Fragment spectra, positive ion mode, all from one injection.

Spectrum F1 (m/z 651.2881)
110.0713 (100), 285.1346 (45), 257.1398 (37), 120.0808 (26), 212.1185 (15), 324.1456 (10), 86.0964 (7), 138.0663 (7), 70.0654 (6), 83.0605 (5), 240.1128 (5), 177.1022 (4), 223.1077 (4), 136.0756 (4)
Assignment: Best ion formula, uncertain: C31H39N8O8+. Confidence 0.58. RT = 3.3 min.
Annotated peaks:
- 70.0654 = C4H8N+
- 83.0605 = C4H7N2+
- 86.0964 = C5H12N+
- 110.0713 = C5H8N3+
- 120.0808 = C8H10N+
- 136.0756 = C8H10NO+
- 138.0663 = C6H8N3O+
- 177.1022 = C10H13N2O+
- 212.1185 = C13H14N3+
- 223.1077 = C11H15N2O3+
- 240.1128 = C14H14N3O+
- 257.1398 = C14H17N4O+
- 285.1346 = C15H17N4O2+
- 324.1456 = C17H18N5O2+

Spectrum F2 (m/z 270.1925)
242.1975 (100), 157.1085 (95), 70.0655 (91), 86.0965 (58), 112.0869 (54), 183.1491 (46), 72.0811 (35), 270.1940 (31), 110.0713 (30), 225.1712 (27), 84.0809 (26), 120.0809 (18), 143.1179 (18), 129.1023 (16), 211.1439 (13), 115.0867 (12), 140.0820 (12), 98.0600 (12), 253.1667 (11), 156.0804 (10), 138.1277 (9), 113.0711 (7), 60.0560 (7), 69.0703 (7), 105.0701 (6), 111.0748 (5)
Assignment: Best ion formula, uncertain: C12H24N5O2+. Class: Carboxylic acids and derivatives. Confidence 0.82. RT = 3.3 min.
Annotated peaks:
- 69.0703 = C5H9+
- 70.0655 = C4H8N+
- 72.0811 = C4H10N+
- 84.0809 = C5H10N+
- 86.0965 = C5H12N+
- 98.0600 = C5H8NO+
- 105.0701 = C8H9+
- 110.0713 = C5H8N3+
- 112.0869 = C5H10N3+
- 113.0711 = C5H9N2O+
- 115.0867 = C5H11N2O+
- 120.0809 = C8H10N+
- 129.1023 = C6H13N2O+
- 138.1277 = C9H16N+
- 140.0820 = C6H10N3O+
- 143.1179 = C7H15N2O+
- 157.1085 = C6H13N4O+
- 183.1491 = C10H19N2O+
- 211.1439 = C11H19N2O2+
- 225.1712 = C11H21N4O+
- 242.1975 = C11H24N5O+
- 253.1667 = C12H21N4O2+
- 270.1940 = precursor

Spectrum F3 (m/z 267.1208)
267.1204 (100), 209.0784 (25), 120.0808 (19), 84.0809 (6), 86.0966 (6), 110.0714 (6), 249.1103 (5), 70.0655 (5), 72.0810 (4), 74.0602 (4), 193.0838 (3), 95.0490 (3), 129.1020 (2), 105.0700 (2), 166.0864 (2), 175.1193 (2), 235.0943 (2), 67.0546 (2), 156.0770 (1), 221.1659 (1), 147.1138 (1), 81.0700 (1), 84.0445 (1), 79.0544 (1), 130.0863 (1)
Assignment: Precursor loses H2O to 249.1103. Small ions: 156.0770 C6H10N3O2+, 129.1020 C6H13N2O+, 120.0808 C8H10N+, 110.0714 C5H8N3+, 105.0700 C8H9+, 95.0490 C6H7O+, 86.0966 C5H12N+, 84.0809 C5H10N+, 74.0602 C3H8NO+, 72.0810 C4H10N+, 70.0655 C4H8N+, 67.0546 C5H7+. Candidate ion formulas, none certain: C10H15N6O3+ 0.45. RT = 3.3 min

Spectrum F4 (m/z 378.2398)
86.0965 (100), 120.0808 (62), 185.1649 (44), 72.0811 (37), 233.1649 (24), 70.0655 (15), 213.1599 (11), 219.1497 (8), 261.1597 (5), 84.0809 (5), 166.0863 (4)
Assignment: Tentatively Val-Ile-Phe, CCC(C)C(NC(=O)C(N)C(C)C)C(=O)NC(Cc1ccccc1)C(=O)O or a related isomer (C20H31N3O4, [M+H]+). Class: Polypeptides. Confidence 0.52. RT = 3.3 min.
Ranked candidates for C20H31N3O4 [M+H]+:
- Val-Leu-Phe, CC(C)CC(NC(=O)C(N)C(C)C)C(=O)NC(Cc1ccccc1)C(=O)O 19%
- Val-Ile-Phe, CCC(C)C(NC(=O)C(N)C(C)C)C(=O)NC(Cc1ccccc1)C(=O)O 8%
- something else 73%
Annotated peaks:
- 70.0655 = C4H8N+
- 72.0811 = C4H10N+
- 84.0809 = C5H10N+
- 86.0965 = C5H12N+
- 120.0808 = C8H10N+
- 166.0863 = C9H12NO2+
- 185.1649 = C10H21N2O+
- 213.1599 = C11H21N2O2+
- 219.1497 = C13H19N2O+
- 233.1649 = C14H21N2O+
- 261.1597 = C15H21N2O2+

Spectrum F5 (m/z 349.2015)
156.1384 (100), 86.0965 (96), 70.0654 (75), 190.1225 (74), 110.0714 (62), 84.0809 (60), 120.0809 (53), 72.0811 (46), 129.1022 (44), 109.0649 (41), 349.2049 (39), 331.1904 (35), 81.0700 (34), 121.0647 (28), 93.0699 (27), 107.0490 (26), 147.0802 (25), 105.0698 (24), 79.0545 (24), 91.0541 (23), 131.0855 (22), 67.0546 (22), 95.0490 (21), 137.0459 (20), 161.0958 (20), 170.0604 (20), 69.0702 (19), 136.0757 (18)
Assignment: Precursor loses H2O to 331.1904. Small ions: 156.1384 C9H18NO+, 137.0459 C5H5N4O+, 136.0757 C8H10NO+, 129.1022 C6H13N2O+, 121.0647 C8H9O+, 120.0809 C8H10N+, 110.0714 C5H8N3+, 109.0649 C7H9O+, 107.0490 C7H7O+, 105.0698 C8H9+, 95.0490 C6H7O+, 93.0699 C7H9+, 91.0541 C7H7+, 86.0965 C5H12N+, 84.0809 C5H10N+, 81.0700 C6H9+, 79.0545 C6H7+, 72.0811 C4H10N+, 70.0654 C4H8N+, 69.0702 C5H9+, 67.0546 C5H7+. Candidate ion formulas, none certain: C21H25N4O+ 0.44. RT = 3.4 min

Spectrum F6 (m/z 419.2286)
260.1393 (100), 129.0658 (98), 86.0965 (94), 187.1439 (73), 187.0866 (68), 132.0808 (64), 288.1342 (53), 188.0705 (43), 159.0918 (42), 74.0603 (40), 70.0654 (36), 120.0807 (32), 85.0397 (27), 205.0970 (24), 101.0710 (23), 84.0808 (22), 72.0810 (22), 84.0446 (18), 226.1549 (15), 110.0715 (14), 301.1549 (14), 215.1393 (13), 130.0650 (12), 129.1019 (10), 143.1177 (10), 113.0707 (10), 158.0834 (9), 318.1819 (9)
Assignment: Tentatively CCC(C)C(NC(=O)C(Cc1c[nH]c2ccccc12)NC(=O)C(N)C(C)O)C(=O)O or a related isomer (C21H30N4O5, [M+H]+). Confidence 0.52. RT = 3.4 min.
Annotated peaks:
- 70.0654 = C4H8N+
- 72.0810 = C4H10N+
- 74.0603 = C3H8NO+
- 84.0446 = C4H6NO+
- 84.0808 = C5H10N+
- 85.0397 = C3H5N2O+
- 86.0965 = C5H12N+
- 101.0710 = C4H9N2O+
- 110.0715 = C5H8N3+
- 113.0707 = C5H9N2O+
- 120.0807 = C8H10N+
- 129.0658 = C5H9N2O2+
- 129.1019 = C6H13N2O+
- 130.0650 = C9H8N+
- 132.0808 = C9H10N+
- 143.1177 = C7H15N2O+
- 159.0918 = C10H11N2+
- 187.0866 = C11H11N2O+
- 187.1439 = C9H19N2O2+
- 188.0705 = C11H10NO2+
- 205.0970 = C11H13N2O2+
- 215.1393 = C10H19N2O3+
- 226.1549 = C11H20N3O2+
- 260.1393 = C14H18N3O2+
- 288.1342 = C15H18N3O3+
- 301.1549 = C17H21N2O3+
- 318.1819 = C17H24N3O3+

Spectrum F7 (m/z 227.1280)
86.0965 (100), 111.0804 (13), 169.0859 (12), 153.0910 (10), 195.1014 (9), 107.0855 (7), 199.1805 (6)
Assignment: Small ions: 153.0910 C9H13O2+, 111.0804 C7H11O+, 107.0855 C8H11+, 86.0965 C5H12N+. RT = 3.4 min

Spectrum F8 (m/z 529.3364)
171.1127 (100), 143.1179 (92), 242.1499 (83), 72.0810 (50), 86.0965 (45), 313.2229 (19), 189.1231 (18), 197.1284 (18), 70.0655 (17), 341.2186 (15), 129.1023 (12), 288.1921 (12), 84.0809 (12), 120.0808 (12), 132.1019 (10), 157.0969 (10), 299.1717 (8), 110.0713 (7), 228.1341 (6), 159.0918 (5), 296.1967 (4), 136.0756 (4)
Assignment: Small ions: 171.1127 C8H15N2O2+, 157.0969 C7H13N2O2+, 143.1179 C7H15N2O+, 132.1019 C6H14NO2+, 129.1023 C6H13N2O+, 120.0808 C8H10N+, 110.0713 C5H8N3+, 86.0965 C5H12N+, 84.0809 C5H10N+, 72.0810 C4H10N+, 70.0655 C4H8N+. RT = 3.4 min

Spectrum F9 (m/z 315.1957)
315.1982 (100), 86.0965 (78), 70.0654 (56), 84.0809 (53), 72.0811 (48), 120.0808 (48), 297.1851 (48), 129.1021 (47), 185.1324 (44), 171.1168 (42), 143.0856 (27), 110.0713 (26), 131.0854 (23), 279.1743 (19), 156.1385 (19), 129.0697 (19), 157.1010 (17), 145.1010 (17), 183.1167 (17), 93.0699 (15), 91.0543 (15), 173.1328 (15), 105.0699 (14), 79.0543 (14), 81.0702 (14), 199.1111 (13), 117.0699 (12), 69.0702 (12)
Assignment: Precursor loses H2O to 297.1851, 2 H2O to 279.1743. Small ions: 173.1328 C13H17+, 171.1168 C13H15+, 157.1010 C12H13+, 156.1385 C9H18NO+, 143.0856 C11H11+, 129.1021 C6H13N2O+, 129.0697 C10H9+, 120.0808 C8H10N+, 117.0699 C9H9+, 110.0713 C5H8N3+, 105.0699 C8H9+, 93.0699 C7H9+, 91.0543 C7H7+, 86.0965 C5H12N+, 84.0809 C5H10N+, 81.0702 C6H9+, 79.0543 C6H7+, 72.0811 C4H10N+, 70.0654 C4H8N+, 69.0702 C5H9+. RT = 3.4 min

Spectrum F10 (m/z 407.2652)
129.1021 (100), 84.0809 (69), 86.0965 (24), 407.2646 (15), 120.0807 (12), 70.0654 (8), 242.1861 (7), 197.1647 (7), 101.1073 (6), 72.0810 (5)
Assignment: Ion C21H35N4O4+, likely [M+H]+ of C21H34N4O4; structure open. Class: Polypeptides. Confidence 0.98. RT = 3.4 min.
Ranked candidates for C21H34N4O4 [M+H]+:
- Lys-Leu-Phe, CC(C)CC(NC(=O)C(N)CCCCN)C(=O)NC(Cc1ccccc1)C(=O)O 17%
- Lys-Ile-Phe, CCC(C)C(NC(=O)C(N)CCCCN)C(=O)NC(Cc1ccccc1)C(=O)O 12%
- Leu-Lys-Phe, CC(C)CC(N)C(=O)NC(CCCCN)C(=O)NC(Cc1ccccc1)C(=O)O 5%
- something else 66%
Annotated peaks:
- 70.0654 = C4H8N+
- 72.0810 = C4H10N+
- 84.0809 = C5H10N+
- 86.0965 = C5H12N+
- 101.1073 = C5H13N2+
- 120.0807 = C8H10N+
- 129.1021 = C6H13N2O+
- 197.1647 = C11H21N2O+
- 242.1861 = C12H24N3O2+
- 407.2646 = precursor

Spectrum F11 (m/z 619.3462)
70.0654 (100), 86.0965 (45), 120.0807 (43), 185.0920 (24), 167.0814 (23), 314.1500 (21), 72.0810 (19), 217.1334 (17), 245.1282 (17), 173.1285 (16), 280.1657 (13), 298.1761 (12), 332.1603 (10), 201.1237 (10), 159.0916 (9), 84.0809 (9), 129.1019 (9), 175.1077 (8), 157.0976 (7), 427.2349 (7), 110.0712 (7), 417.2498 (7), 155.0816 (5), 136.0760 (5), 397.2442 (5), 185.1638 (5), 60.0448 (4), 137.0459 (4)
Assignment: Ion C30H47N6O8+, likely [M+H]+ of C30H46N6O8; structure open. Confidence 0.74. RT = 3.4 min.
Ranked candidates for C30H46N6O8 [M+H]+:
- CC(C)CC(NC(=O)C(CO)NC(=O)C1CCCN1C(=O)C(N)Cc1ccccc1)C(=O)NC(C(=O)NCC(=O)O)C(C)C (in silico) 10%
- CCC(C)C(NC(=O)C(CO)NC(=O)C1CCCN1C(=O)C(N)Cc1ccccc1)C(=O)NC(C(=O)NCC(=O)O)C(C)C (in silico) 3%
- something else 87%
Annotated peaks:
- 60.0448 = C2H6NO+
- 70.0654 = C4H8N+
- 72.0810 = C4H10N+
- 84.0809 = C5H10N+
- 86.0965 = C5H12N+
- 110.0712 = C5H8N3+
- 120.0807 = C8H10N+
- 129.1019 = C6H13N2O+
- 136.0760 = C8H10NO+
- 137.0459 = C5H5N4O+
- 155.0816 = C7H11N2O2+
- 157.0976 = C7H13N2O2+
- 159.0916 = C10H11N2+
- 167.0814 = C8H11N2O2+
- 173.1285 = C8H17N2O2+
- 175.1077 = C7H15N2O3+
- 185.0920 = C8H13N2O3+
- 201.1237 = C9H17N2O3+
- 217.1334 = C13H17N2O+
- 245.1282 = C14H17N2O2+
- 280.1657 = C14H22N3O3+
- 298.1761 = C14H24N3O4+
- 314.1500 = C17H20N3O3+
- 332.1603 = C17H22N3O4+
- 397.2442 = C19H33N4O5+
- 417.2498 = C22H33N4O4+
- 427.2349 = C23H31N4O4+

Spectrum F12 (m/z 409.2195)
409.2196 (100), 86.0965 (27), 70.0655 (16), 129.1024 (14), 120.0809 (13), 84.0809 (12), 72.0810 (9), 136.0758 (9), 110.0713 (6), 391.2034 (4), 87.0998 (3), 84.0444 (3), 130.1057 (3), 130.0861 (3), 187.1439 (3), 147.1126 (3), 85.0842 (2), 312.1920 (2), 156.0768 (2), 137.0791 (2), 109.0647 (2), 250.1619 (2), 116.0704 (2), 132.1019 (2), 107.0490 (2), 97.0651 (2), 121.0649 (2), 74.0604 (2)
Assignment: Small ions: 156.0768 C6H10N3O2+, 147.1126 C6H15N2O2+, 136.0758 C8H10NO+, 132.1019 C6H14NO2+, 130.0861 C6H12NO2+, 129.1024 C6H13N2O+, 121.0649 C8H9O+, 120.0809 C8H10N+, 116.0704 C5H10NO2+, 110.0713 C5H8N3+, 109.0647 C7H9O+, 107.0490 C7H7O+, 97.0651 C6H9O+, 86.0965 C5H12N+, 84.0809 C5H10N+, 84.0444 C4H6NO+, 74.0604 C3H8NO+, 72.0810 C4H10N+, 70.0655 C4H8N+. Candidate ion formulas, none certain: C18H29N6O5+ 0.18. RT = 3.5 min

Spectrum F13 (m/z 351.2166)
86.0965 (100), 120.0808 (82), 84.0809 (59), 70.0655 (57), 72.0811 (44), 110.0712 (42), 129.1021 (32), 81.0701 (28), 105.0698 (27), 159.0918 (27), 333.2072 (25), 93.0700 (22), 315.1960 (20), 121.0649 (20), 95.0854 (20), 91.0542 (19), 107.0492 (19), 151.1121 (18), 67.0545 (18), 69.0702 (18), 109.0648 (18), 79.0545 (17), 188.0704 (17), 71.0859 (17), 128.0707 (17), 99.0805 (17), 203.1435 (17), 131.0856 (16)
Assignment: Precursor loses 2 H2O to 315.1960. Small ions: 159.0918 C10H11N2+, 151.1121 C10H15O+, 129.1021 C6H13N2O+, 128.0707 C6H10NO2+, 121.0649 C8H9O+, 120.0808 C8H10N+, 110.0712 C5H8N3+, 109.0648 C7H9O+, 107.0492 C7H7O+, 105.0698 C8H9+, 99.0805 C6H11O+, 95.0854 C7H11+, 93.0700 C7H9+, 91.0542 C7H7+, 86.0965 C5H12N+, 84.0809 C5H10N+, 81.0701 C6H9+, 79.0545 C6H7+, 72.0811 C4H10N+, 71.0859 C5H11+, 70.0655 C4H8N+, 69.0702 C5H9+, 67.0545 C5H7+. RT = 3.5 min

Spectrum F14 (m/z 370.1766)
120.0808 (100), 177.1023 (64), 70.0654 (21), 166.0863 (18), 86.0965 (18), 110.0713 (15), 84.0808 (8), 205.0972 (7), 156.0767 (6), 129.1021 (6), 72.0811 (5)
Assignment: Tentatively Gly-Phe-Phe, NCC(=O)NC(Cc1ccccc1)C(=O)NC(Cc1ccccc1)C(=O)O or a related isomer (C20H23N3O4, [M+H]+). Class: Carboxylic acids and derivatives. Confidence 0.64. RT = 3.5 min.
Ranked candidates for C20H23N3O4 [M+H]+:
- Gly-Phe-Phe, NCC(=O)NC(Cc1ccccc1)C(=O)NC(Cc1ccccc1)C(=O)O 64%
- Phe-Gly-Phe, NC(Cc1ccccc1)C(=O)NCC(=O)NC(Cc1ccccc1)C(=O)O 5%
- something else 31%
Annotated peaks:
- 70.0654 = C4H8N+
- 72.0811 = C4H10N+
- 84.0808 = C5H10N+
- 86.0965 = C5H12N+
- 110.0713 = C5H8N3+
- 120.0808 = C8H10N+
- 129.1021 = C6H13N2O+
- 156.0767 = C6H10N3O2+
- 166.0863 = C9H12NO2+
- 177.1023 = C10H13N2O+
- 205.0972 = C11H13N2O2+

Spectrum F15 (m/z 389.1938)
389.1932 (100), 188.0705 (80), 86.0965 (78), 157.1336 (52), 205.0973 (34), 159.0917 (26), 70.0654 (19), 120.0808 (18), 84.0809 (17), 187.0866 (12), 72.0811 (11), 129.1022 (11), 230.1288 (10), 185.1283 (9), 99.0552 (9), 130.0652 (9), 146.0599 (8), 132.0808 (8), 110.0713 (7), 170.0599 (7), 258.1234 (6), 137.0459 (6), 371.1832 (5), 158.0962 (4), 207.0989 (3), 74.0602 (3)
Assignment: Candidate ion formulas, none certain: C18H25N6O4+ 0.67. Top candidate: [M+H]+ of C18H24N6O4. Assuming C18H25N6O4+: fragments: 371.1832 C18H23N6O3+, 258.1234 C14H16N3O2+, 230.1288 C13H16N3O+, 205.0973 C11H13N2O2+, 188.0705 C11H10NO2+, 187.0866 C11H11N2O+, 185.1283 C9H17N2O2+, 170.0599 C11H8NO+, 159.0917 C10H11N2+, 158.0962 C11H12N+, 157.1336 C8H17N2O+, 146.0599 C9H8NO+, 137.0459 C5H5N4O+, 132.0808 C9H10N+, 130.0652 C9H8N+, 129.1022 C6H13N2O+, 120.0808 C8H10N+, 110.0713 C5H8N3+, 99.0552 C4H7N2O+, 86.0965 C5H12N+, 84.0809 C5H10N+, 74.0602 C3H8NO+, 72.0811 C4H10N+, 70.0654 C4H8N+. RT = 3.5 min

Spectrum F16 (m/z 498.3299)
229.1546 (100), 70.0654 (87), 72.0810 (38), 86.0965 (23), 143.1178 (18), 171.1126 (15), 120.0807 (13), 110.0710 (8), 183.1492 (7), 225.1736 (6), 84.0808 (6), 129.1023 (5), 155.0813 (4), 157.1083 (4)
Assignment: Tentatively CCC(C)C(N)C(=O)NC(C(=O)N1CCCC1C(=O)NC(C(=O)NC(C)C(=O)O)C(C)C)C(C)C or a related isomer (C24H43N5O6, [M+H]+). Class: Polypeptides. Confidence 0.51. RT = 3.5 min.
Annotated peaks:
- 70.0654 = C4H8N+
- 72.0810 = C4H10N+
- 84.0808 = C5H10N+
- 86.0965 = C5H12N+
- 110.0710 = C5H8N3+
- 120.0807 = C8H10N+
- 129.1023 = C6H13N2O+
- 143.1178 = C7H15N2O+
- 155.0813 = C7H11N2O2+
- 157.1083 = C6H13N4O+
- 171.1126 = C8H15N2O2+
- 183.1492 = C10H19N2O+
- 229.1546 = C11H21N2O3+

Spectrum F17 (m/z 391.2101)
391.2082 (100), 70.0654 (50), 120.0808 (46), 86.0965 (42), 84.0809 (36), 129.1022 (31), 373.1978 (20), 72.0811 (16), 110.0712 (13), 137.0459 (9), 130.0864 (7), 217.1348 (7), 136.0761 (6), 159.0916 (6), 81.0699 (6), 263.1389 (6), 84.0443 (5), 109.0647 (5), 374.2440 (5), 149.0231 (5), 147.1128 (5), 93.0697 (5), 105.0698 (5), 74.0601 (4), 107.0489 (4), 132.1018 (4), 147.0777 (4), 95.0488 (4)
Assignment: Small ions: 159.0916 C10H11N2+, 147.1128 C6H15N2O2+, 137.0459 C5H5N4O+, 136.0761 C8H10NO+, 132.1018 C6H14NO2+, 130.0864 C6H12NO2+, 129.1022 C6H13N2O+, 120.0808 C8H10N+, 110.0712 C5H8N3+, 109.0647 C7H9O+, 107.0489 C7H7O+, 105.0698 C8H9+, 95.0488 C6H7O+, 93.0697 C7H9+, 86.0965 C5H12N+, 84.0809 C5H10N+, 84.0443 C4H6NO+, 81.0699 C6H9+, 74.0601 C3H8NO+, 72.0811 C4H10N+, 70.0654 C4H8N+. Candidate ion formulas, none certain: C18H27N6O4+ 0.29. RT = 3.5 min

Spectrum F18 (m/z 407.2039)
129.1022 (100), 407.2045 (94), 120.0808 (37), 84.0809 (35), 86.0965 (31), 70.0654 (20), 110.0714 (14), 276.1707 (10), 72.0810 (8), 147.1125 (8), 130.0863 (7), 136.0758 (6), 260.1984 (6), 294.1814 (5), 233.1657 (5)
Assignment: Candidate ion formulas, none certain: C18H27N6O5+ 0.55. Top candidate: [M+H]+ of C18H26N6O5. Assuming C18H27N6O5+: fragment formulas: 294.1814 C15H24N3O3+, 276.1707 C15H22N3O2+, 233.1657 C14H21N2O+, 147.1125 C6H15N2O2+, 136.0758 C8H10NO+, 130.0863 C6H12NO2+, 129.1022 C6H13N2O+, 120.0808 C8H10N+, 110.0714 C5H8N3+, 86.0965 C5H12N+, 84.0809 C5H10N+, 72.0810 C4H10N+, 70.0654 C4H8N+. RT = 3.5 min

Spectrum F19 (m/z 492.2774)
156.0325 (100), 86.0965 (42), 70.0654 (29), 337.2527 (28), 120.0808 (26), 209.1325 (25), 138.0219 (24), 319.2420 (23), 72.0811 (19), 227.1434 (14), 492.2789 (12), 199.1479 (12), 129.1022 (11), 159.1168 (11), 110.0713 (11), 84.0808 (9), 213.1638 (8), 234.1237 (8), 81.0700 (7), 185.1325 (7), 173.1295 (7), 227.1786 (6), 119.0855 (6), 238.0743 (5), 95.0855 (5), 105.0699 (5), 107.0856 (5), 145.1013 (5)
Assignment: Ion C27H42NO5S+, likely [M+H-2H2O]+ of C27H45NO7S; structure open. Class: Steroids and steroid derivatives. Confidence 0.82. RT = 3.6 min.
Annotated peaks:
- 70.0654 = C4H8N+
- 72.0811 = C4H10N+
- 81.0700 = C6H9+
- 84.0808 = C5H10N+
- 86.0965 = C5H12N+
- 95.0855 = C7H11+
- 105.0699 = C8H9+
- 107.0856 = C8H11+
- 119.0855 = C9H11+
- 120.0808 = C8H10N+
- 138.0219 = C3H8NO3S+
- 156.0325 = C3H10NO4S+
- 159.1168 = C12H15+
- 185.1325 = C14H17+
- 199.1479 = C15H19+
- 209.1325 = C16H17+
- 213.1638 = C16H21+
- 227.1434 = C16H19O+
- 227.1786 = C17H23+
- 238.0743 = C8H16NO5S+
- 319.2420 = C24H31+
- 337.2527 = C24H33O+
- 492.2789 = precursor

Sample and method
Source given for the study: environmental samples
Mass spectrometer: Q Exactive
Method: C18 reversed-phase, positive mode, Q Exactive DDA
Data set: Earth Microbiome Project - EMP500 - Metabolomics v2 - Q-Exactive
